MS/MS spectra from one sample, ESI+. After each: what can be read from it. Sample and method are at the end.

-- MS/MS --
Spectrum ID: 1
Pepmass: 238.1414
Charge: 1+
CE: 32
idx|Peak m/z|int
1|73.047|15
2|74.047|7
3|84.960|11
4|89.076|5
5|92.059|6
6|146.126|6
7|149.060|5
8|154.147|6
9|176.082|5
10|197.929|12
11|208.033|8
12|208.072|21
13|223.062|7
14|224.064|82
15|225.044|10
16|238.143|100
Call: Ion formula C11H21NNaO3+; adduct and structure open. Another ion of the same compound would help confirm this. The spectrum may be mixed. RT = 593 s

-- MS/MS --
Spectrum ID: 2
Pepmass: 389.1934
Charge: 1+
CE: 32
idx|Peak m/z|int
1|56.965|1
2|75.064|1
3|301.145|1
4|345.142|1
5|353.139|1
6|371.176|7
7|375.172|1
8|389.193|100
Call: Ion formula C20H30NaO6+; adduct and structure open. A better scan would help confirm this. RT = 593 s

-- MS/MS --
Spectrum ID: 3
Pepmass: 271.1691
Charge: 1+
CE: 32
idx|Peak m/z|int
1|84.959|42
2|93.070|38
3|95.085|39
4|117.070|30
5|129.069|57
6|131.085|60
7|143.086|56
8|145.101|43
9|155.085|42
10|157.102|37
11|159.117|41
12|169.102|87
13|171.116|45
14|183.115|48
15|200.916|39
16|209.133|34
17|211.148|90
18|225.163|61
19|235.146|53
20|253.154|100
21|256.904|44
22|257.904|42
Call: Neutral losses: CH2O2 to 225.163, C2H4O2 to 211.148. By mass alone: 169.102 C13H13+, 159.117 C12H15+, 145.101 C11H13+, 143.086 C11H11+, 131.085 C10H11+, 117.070 C9H9+, 95.085 C7H11+, 93.070 C7H9+. RT = 593 s

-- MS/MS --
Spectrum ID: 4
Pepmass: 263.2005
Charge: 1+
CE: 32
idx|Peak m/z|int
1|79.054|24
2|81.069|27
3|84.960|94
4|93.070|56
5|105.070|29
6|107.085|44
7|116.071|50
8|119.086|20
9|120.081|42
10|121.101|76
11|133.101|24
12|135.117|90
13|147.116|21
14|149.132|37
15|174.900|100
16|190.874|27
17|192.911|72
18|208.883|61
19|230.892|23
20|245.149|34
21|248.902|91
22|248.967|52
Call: By mass alone: 149.132 C11H17+, 135.117 C10H15+, 133.101 C10H13+, 121.101 C9H13+, 119.086 C9H11+, 107.085 C8H11+, 105.070 C8H9+, 93.070 C7H9+, 81.069 C6H9+, 79.054 C6H7+. The spectrum may be mixed. RT = 593 s

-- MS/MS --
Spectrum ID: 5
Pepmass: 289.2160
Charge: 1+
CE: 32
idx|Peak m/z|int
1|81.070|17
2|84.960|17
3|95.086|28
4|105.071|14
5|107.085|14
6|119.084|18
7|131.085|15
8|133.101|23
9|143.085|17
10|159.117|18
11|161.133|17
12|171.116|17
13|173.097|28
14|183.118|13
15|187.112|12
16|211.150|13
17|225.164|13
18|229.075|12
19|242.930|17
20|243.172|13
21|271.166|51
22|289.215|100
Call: By mass alone: 171.116 C13H15+, 161.133 C12H17+, 159.117 C12H15+, 133.101 C10H13+, 131.085 C10H11+, 107.085 C8H11+, 95.086 C7H11+, 81.070 C6H9+. RT = 594 s

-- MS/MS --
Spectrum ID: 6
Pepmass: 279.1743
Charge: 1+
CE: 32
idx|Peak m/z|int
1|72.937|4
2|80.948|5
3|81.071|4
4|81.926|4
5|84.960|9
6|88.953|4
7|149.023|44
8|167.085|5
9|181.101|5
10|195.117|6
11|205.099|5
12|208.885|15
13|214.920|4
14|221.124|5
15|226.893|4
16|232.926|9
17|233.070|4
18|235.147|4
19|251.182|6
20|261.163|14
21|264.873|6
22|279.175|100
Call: Ion formula C20H23O+; adduct and structure open. A better scan would help confirm this. RT = 594 s

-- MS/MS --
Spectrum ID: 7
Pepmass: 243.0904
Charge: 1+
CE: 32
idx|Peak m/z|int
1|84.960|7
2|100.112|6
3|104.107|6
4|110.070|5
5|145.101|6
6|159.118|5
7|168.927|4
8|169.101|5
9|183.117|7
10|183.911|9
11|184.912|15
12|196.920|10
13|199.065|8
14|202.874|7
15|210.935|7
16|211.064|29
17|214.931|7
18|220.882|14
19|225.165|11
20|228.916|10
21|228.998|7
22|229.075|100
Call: By mass alone: 104.107 C5H14NO+. The spectrum may be mixed. RT = 594 s

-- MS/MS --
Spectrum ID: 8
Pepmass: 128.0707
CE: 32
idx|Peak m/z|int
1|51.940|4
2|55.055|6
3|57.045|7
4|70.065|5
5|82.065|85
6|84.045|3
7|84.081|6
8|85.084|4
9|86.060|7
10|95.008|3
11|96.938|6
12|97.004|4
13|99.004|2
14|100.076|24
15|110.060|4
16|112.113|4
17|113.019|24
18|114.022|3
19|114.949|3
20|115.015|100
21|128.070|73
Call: Ion formula C6H10NO2+; adduct and structure open. RT = 594 s

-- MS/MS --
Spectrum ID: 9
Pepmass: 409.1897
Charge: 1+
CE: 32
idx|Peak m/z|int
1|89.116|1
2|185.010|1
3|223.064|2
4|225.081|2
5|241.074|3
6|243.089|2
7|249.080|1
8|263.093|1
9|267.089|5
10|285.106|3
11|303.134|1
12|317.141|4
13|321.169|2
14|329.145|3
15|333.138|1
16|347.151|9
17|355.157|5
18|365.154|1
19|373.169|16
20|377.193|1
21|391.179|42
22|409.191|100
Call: Likely metal adduct ion. RT = 594 s

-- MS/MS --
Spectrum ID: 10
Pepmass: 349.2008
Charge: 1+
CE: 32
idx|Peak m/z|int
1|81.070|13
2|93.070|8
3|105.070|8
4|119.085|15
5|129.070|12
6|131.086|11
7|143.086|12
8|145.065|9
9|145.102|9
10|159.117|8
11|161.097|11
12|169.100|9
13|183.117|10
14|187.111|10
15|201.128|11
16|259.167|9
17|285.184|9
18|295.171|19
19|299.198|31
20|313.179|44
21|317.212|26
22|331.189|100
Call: Neutral losses: 2 H2O to 313.179. By mass alone: 159.117 C12H15+, 143.086 C11H11+, 131.086 C10H11+, 129.070 C10H9+, 119.085 C9H11+, 105.070 C8H9+, 93.070 C7H9+, 81.070 C6H9+. RT = 595 s

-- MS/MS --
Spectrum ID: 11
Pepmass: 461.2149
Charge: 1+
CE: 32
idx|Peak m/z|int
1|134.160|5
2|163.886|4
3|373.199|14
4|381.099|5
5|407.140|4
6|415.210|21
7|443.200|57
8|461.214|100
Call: Tentative composition C23H34NaO8+. A better scan would help confirm this. RT = 595 s

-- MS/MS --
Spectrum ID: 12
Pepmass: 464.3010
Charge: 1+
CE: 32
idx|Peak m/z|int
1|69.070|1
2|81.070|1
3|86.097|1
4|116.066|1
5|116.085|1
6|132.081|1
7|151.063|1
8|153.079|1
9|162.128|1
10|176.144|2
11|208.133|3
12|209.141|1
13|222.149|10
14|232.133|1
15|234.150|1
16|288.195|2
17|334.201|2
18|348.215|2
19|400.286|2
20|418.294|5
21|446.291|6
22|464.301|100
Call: Ion C26H42NO6+, likely [M+H]+ of C26H41NO6; structure open. RT = 595 s.
Fragment ions: 69.070 = C5H9+; 81.070 = C6H9+; 86.097 = C5H12N+; 132.081 = C9H10N+; 153.079 = C8H11NO2+•; 162.128 = C11H16N+; 176.144 = C12H18N+; 208.133 = C12H18NO2+; 209.141 = C12H19NO2+•; 222.149 = C13H20NO2+; 232.133 = C14H18NO2+; 288.195 = C18H26NO2+; 334.201 = C19H28NO4+; 400.286 = C25H38NO3+ loss of CH2O2 + H2O; 446.291 = C26H40NO5+ loss of H2O; 464.301 = C26H42NO6+ (precursor)

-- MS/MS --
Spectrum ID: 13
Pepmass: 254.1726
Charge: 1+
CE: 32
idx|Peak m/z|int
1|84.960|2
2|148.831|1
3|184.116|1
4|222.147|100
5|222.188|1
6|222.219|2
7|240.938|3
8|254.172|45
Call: Tentative composition C12H25NNaO3+. A better scan would help confirm this. RT = 595 s.
Fragment ions: 222.147 = C11H21NNaO2+ loss of CH4O; 254.172 = C12H25NNaO3+ (precursor)

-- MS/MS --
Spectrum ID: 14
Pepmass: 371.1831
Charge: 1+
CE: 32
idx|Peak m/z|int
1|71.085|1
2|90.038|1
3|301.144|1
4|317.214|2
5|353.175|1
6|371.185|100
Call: Tentative composition C20H28NaO5+. A better scan would help confirm this. RT = 595 s

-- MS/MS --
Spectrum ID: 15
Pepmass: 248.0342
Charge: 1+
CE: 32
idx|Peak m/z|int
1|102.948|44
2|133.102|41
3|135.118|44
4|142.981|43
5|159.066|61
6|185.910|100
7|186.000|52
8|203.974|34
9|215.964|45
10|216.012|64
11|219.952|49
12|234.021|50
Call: Likely inorganic or metal-containing ion. A better scan would help confirm this. RT = 595 s

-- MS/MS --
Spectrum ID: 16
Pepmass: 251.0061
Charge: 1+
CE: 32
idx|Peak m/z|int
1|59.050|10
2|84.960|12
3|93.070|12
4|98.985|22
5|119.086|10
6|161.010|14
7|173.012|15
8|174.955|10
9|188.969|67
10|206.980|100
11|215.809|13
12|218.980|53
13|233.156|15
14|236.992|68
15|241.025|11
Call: Likely inorganic or metal-containing ion. The spectrum may be mixed. RT = 595 s

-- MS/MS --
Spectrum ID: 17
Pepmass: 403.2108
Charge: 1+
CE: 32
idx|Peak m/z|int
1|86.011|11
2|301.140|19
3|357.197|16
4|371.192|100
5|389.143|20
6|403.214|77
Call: Ion formula C23H31O6+; adduct and structure open. A better scan would help confirm this. Much of the strong signal is not assigned to this ion. RT = 596 s

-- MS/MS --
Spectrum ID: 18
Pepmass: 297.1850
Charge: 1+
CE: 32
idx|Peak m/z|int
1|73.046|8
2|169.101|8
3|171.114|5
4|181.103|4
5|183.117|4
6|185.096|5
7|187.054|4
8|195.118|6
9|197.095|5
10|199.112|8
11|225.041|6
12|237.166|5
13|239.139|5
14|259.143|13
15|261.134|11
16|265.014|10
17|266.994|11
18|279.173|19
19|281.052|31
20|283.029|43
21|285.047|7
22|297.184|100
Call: Tentative composition C20H25O2+. The spectrum may be mixed. RT = 596 s

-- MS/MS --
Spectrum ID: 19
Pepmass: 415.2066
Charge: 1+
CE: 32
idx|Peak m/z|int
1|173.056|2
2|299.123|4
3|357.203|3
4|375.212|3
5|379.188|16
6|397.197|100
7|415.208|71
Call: Neutral losses: H2O to 397.197. RT = 597 s

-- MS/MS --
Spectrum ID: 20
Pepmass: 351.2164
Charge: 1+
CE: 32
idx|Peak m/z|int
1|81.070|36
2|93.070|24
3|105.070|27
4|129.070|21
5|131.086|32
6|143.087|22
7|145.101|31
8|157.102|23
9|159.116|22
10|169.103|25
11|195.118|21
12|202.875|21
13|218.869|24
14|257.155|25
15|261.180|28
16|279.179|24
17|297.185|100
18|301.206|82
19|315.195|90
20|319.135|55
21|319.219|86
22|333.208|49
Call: Ion formula C20H31O5+; adduct and structure open. A better scan would help confirm this. RT = 598 s

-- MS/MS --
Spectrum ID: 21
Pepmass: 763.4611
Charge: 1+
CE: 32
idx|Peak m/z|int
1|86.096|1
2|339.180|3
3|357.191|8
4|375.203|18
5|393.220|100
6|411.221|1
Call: Tentative composition C40H68NaO12+. Another ion of the same compound would help confirm this. RT = 598 s.
Fragment ions: 357.191 = C18H29O7+; 375.203 = C18H31O8+

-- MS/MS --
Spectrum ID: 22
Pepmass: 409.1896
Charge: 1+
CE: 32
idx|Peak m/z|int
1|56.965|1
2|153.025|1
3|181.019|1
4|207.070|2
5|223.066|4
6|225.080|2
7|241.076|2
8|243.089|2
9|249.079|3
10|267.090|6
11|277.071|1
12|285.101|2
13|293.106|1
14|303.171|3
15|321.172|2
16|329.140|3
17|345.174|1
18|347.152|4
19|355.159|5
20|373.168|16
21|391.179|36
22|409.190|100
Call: Likely metal adduct ion. RT = 599 s

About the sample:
Species: Homo sapiens
MS platform: Thermo Q Exactive HF-X Orbitrap
Material: seminal plasma
Clinical group: low semen quality
Birth outcome: Live birth
Sample: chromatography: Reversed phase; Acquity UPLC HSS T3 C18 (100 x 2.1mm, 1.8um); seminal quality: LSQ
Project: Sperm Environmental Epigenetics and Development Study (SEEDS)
